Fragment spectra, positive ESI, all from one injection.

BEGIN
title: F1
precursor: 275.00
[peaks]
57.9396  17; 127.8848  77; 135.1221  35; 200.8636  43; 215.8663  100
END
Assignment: Likely inorganic or metal-containing ion. A better scan would help confirm this. Eluted at 17.5 min.

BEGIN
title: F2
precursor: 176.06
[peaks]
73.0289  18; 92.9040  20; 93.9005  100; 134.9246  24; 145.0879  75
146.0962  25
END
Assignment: Likely inorganic or metal-containing ion. A better scan would help confirm this. Eluted at 17.5 min.

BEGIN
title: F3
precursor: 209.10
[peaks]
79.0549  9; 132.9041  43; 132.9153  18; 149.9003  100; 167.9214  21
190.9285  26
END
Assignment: Likely inorganic or metal-containing ion. A better scan would help confirm this. Eluted at 17.5 min.

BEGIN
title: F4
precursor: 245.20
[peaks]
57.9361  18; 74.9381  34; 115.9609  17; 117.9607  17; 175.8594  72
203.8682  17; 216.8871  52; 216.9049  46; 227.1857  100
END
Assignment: Likely inorganic or metal-containing ion. Eluted at 17.5 min.

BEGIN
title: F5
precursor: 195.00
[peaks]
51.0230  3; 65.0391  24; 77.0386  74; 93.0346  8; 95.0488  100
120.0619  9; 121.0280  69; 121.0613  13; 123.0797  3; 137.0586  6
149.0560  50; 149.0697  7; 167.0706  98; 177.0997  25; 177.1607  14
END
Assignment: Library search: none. No confident formula. Eluted at 17.5 min.

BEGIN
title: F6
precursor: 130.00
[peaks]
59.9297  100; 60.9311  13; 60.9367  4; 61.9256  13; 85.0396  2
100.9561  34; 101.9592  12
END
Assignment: Likely inorganic or metal-containing ion. Eluted at 17.5 min.

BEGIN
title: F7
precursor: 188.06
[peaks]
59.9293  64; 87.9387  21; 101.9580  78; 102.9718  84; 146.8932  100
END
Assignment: Likely inorganic or metal-containing ion. A better scan would help confirm this. Eluted at 17.5 min.

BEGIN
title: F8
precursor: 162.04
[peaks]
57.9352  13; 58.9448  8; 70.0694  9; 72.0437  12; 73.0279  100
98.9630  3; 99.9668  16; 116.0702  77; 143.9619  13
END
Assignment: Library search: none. No confident formula. Eluted at 17.5 min.

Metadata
MS platform: ABI Sciex 5600 TripleTOF
Run type: standard
Sample: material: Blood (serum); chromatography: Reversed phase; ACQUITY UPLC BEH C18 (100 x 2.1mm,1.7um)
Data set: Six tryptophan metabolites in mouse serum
